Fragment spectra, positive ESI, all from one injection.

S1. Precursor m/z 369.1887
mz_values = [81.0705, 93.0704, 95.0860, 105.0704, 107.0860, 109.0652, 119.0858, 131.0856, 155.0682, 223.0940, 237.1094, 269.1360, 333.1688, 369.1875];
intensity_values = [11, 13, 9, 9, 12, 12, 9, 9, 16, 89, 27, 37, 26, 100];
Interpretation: Losses from the precursor: 2 H2O to 333.1688. Fragments with one fitting formula: 131.0856 C10H11+, 119.0858 C9H11+, 109.0652 C7H9O+, 107.0860 C8H11+, 105.0704 C8H9+, 95.0860 C7H11+, 93.0704 C7H9+, 81.0705 C6H9+. No confident formula. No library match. Retention 8.3 min.

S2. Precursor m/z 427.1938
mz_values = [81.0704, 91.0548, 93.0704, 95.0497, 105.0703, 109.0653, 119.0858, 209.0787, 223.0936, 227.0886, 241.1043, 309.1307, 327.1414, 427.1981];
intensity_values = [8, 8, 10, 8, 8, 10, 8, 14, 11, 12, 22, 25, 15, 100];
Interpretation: Fragments with one fitting formula: 119.0858 C9H11+, 109.0653 C7H9O+, 105.0703 C8H9+, 95.0497 C6H7O+, 93.0704 C7H9+, 91.0548 C7H7+, 81.0704 C6H9+. Often a marker: 91.0548 (benzyl or tropylium); isomers are possible. Candidate ion formulas, none certain: C19H32NaO9+ 0.37. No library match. Retention 8.2 min.

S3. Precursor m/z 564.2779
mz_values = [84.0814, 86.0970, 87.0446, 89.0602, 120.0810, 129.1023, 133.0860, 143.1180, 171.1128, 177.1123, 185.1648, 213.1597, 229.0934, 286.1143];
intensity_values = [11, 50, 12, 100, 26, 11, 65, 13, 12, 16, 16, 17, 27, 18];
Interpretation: Fragments with one fitting formula: 171.1128 C8H15N2O2+, 143.1180 C7H15N2O+, 133.0860 C6H13O3+, 129.1023 C6H13N2O+, 120.0810 C8H10N+, 89.0602 C4H9O2+, 87.0446 C4H7O2+, 86.0970 C5H12N+, 84.0814 C5H10N+. Often a marker: 133.0860 (polyethylene glycol unit), 120.0810 (phenylalanine immonium), 89.0602 (polyethylene glycol unit); isomers are possible. No confident formula. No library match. Retention 4.4 min.

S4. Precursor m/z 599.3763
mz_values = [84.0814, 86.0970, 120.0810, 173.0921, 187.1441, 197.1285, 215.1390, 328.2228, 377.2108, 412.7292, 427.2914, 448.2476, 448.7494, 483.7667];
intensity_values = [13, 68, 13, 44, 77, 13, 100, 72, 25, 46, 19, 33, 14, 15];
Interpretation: C28H51N6O8+; most likely C28H50N6O8 as [M+H]+. No structure assigned. Retention 4.7 min.
Peak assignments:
427.2914 C21H39N4O5+
328.2228 C16H30N3O4+
215.1390 C10H19N2O3+
197.1285 C10H17N2O2+
187.1441 C9H19N2O2+
173.0921 C7H13N2O3+
120.0810 C8H10N+
86.0970 C5H12N+
84.0814 C5H10N+

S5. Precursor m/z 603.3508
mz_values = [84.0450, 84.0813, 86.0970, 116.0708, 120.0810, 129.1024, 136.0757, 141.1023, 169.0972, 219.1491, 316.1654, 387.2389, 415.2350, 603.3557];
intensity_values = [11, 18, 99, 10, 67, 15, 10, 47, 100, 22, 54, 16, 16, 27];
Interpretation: Fragments with one fitting formula: 169.0972 C8H13N2O2+, 141.1023 C7H13N2O+, 136.0757 C8H10NO+, 129.1024 C6H13N2O+, 120.0810 C8H10N+, 116.0708 C5H10NO2+, 86.0970 C5H12N+, 84.0813 C5H10N+, 84.0450 C4H6NO+. Often a marker: 120.0810 (phenylalanine immonium), 86.0970 (leucine or isoleucine immonium), 84.0813 (lysine or pipecolate immonium); isomers are possible. No confident formula. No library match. Retention 5.4 min.

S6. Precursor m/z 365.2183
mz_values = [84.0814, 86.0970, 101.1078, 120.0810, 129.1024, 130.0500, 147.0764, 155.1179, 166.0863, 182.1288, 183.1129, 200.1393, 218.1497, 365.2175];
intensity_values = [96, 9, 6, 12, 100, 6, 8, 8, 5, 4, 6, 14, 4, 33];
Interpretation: Tentatively Lys-Ala-Phe, CC(NC(=O)C(N)CCCCN)C(=O)NC(Cc1ccccc1)C(=O)O or a related isomer (C18H28N4O4, [M+H]+). Retention 1.5 min.
Peak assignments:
365.2175 C18H29N4O4+ precursor
200.1393 C9H18N3O2+
183.1129 C9H15N2O2+
182.1288 C9H16N3O+
166.0863 C9H12NO2+
155.1179 C8H15N2O+
147.0764 C5H11N2O3+
130.0500 C5H8NO3+
129.1024 C6H13N2O+
120.0810 C8H10N+
101.1078 C5H13N2+
86.0970 C5H12N+
84.0814 C5H10N+
Chance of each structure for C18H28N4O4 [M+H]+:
0.64 Lys-Ala-Phe, CC(NC(=O)C(N)CCCCN)C(=O)NC(Cc1ccccc1)C(=O)O
0.36 none of these

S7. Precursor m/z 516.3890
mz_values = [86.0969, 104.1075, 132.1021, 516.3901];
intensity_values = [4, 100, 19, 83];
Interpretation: Tentatively LDGCC 18:1, CCCCCCCCC=CCCCCCCCC(=O)OCC(O)COC(OCC[N+](C)(C)C)C(=O)[O-] or a related isomer (C28H53NO7, [M+H]+). Retention 11.3 min.
Peak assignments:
516.3901 C28H54NO7+ precursor
132.1021 C6H14NO2+
104.1075 C5H14NO+
Chance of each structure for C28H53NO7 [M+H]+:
0.63 LDGCC 18:1, CCCCCCCCC=CCCCCCCCC(=O)OCC(O)COC(OCC[N+](C)(C)C)C(=O)[O-]
0.37 none of these

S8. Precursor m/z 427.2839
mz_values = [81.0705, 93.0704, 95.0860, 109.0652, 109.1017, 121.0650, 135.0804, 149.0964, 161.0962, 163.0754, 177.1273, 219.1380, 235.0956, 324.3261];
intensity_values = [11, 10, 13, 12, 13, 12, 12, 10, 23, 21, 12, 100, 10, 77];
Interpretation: C27H39O4+; most likely C27H38O4 as [M+H]+. No structure assigned. Retention 10.8 min.
Peak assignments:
219.1380 C14H19O2+
177.1273 C12H17O+
163.0754 C10H11O2+
161.0962 C11H13O+
149.0964 C10H13O+
135.0804 C9H11O+
121.0650 C8H9O+
109.1017 C8H13+
109.0652 C7H9O+
95.0860 C7H11+
93.0704 C7H9+
81.0705 C6H9+

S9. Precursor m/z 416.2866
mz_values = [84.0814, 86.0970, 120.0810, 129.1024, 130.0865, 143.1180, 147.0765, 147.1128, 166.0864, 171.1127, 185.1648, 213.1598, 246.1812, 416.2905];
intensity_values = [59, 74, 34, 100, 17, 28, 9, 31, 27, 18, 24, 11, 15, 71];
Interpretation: Fragments with one fitting formula: 171.1127 C8H15N2O2+, 147.1128 C6H15N2O2+, 147.0765 C5H11N2O3+, 143.1180 C7H15N2O+, 130.0865 C6H12NO2+, 129.1024 C6H13N2O+, 120.0810 C8H10N+, 86.0970 C5H12N+, 84.0814 C5H10N+. Often a marker: 120.0810 (phenylalanine immonium), 86.0970 (leucine or isoleucine immonium), 84.0814 (lysine or pipecolate immonium); isomers are possible. Candidate ion formulas, none certain: C19H38N5O5+ 0.46. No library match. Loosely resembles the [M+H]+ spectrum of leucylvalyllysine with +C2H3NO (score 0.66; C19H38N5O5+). Retention 1.4 min.

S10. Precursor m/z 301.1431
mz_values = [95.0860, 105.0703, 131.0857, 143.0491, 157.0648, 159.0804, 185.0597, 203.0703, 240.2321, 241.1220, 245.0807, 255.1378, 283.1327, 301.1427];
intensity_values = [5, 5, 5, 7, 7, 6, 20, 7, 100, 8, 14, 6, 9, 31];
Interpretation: The ion is C18H21O4+. Some main peaks are unassigned, so the spectrum may be mixed. Retention 8.8 min.

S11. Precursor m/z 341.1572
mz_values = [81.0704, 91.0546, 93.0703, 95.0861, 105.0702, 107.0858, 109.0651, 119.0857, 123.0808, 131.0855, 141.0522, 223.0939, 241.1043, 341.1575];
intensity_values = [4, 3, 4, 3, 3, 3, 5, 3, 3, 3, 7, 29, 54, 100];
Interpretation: C15H26NaO7+; most likely C15H26O7 as [M+Na]+. No structure assigned. Another ion of the same compound would help confirm this. Retention 7.2 min.
Peak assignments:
341.1575 C15H26NaO7+ precursor
241.1043 C10H18NaO5+
223.0939 C10H16NaO4+
141.0522 C5H10NaO3+
131.0855 C10H11+
123.0808 C8H11O+
119.0857 C9H11+
109.0651 C7H9O+
107.0858 C8H11+
105.0702 C8H9+
95.0861 C7H11+
93.0703 C7H9+
91.0546 C7H7+
81.0704 C6H9+

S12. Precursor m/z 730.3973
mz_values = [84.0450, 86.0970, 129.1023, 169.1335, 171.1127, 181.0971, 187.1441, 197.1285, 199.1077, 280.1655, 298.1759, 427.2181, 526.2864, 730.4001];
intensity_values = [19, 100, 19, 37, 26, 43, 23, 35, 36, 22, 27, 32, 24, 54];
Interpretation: C32H56N7O12+; most likely C32H55N7O12 as [M+H]+. No structure assigned. Retention 4.1 min.
Peak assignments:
730.4001 C32H56N7O12+ precursor
298.1759 C14H24N3O4+
280.1655 C14H22N3O3+
199.1077 C9H15N2O3+
197.1285 C10H17N2O2+
187.1441 C9H19N2O2+
181.0971 C9H13N2O2+
171.1127 C8H15N2O2+
169.1335 C9H17N2O+
129.1023 C6H13N2O+
86.0970 C5H12N+
84.0450 C4H6NO+

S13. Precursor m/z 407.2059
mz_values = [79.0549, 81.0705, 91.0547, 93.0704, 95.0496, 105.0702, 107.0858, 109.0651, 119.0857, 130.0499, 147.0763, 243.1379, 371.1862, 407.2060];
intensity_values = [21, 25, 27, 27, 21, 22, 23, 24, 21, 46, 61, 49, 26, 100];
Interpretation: C22H31O7+; most likely C22H30O7 as [M+H]+. No structure assigned. Retention 7.1 min.
Peak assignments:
407.2060 C22H31O7+ precursor
371.1862 C22H27O5+
243.1379 C16H19O2+
119.0857 C9H11+
109.0651 C7H9O+
107.0858 C8H11+
105.0702 C8H9+
95.0496 C6H7O+
93.0704 C7H9+
91.0547 C7H7+
81.0705 C6H9+
79.0549 C6H7+

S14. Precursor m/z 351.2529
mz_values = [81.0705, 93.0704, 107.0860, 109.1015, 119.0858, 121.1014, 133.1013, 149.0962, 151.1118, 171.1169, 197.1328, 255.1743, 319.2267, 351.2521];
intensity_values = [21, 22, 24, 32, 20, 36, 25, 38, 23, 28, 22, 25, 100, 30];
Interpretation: C21H35O4+; most likely C21H34O4 as [M+H]+. No structure assigned. Retention 10.5 min.
Peak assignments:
351.2521 C21H35O4+ precursor
319.2267 C20H31O3+
255.1743 C18H23O+
171.1169 C13H15+
151.1118 C10H15O+
149.0962 C10H13O+
133.1013 C10H13+
121.1014 C9H13+
119.0858 C9H11+
109.1015 C8H13+
107.0860 C8H11+
93.0704 C7H9+
81.0705 C6H9+

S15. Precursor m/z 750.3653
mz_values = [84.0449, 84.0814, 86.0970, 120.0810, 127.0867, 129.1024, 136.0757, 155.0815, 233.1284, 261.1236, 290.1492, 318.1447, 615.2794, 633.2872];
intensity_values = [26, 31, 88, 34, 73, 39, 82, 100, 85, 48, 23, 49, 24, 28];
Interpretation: Best ion formula, uncertain: C34H52N7O12+. This scan alone may not settle the call. Retention 4.2 min.
Peak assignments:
633.2872 C29H41N6O10+
318.1447 C16H20N3O4+
290.1492 C15H20N3O3+
261.1236 C14H17N2O3+
233.1284 C13H17N2O2+
155.0815 C7H11N2O2+
136.0757 C8H10NO+
129.1024 C6H13N2O+
127.0867 C6H11N2O+
120.0810 C8H10N+
86.0970 C5H12N+
84.0814 C5H10N+
84.0449 C4H6NO+

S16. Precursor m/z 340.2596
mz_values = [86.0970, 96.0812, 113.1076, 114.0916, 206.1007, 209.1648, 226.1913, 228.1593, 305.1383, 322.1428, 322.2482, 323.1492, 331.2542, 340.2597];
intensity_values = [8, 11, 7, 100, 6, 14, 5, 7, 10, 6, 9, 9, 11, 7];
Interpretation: C18H34N3O3+; most likely C18H33N3O3 as [M+H]+. No structure assigned. Retention 5.2 min.
Peak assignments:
340.2597 C18H34N3O3+ precursor
322.2482 C18H32N3O2+
228.1593 C12H22NO3+
226.1913 C12H24N3O+
209.1648 C12H21N2O+
114.0916 C6H12NO+
113.1076 C6H13N2+
96.0812 C6H10N+
86.0970 C5H12N+
Chance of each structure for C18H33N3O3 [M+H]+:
0.25 O=C1CCCCCNC(=O)CCCCCNC(=O)CCCCCN1
0.75 none of these

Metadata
Source given for the study: environmental samples
Instrument: Q Exactive
Material: seawater dissolved organic matter
Extract: PPL solid-phase extraction
Method: positive mode
Title: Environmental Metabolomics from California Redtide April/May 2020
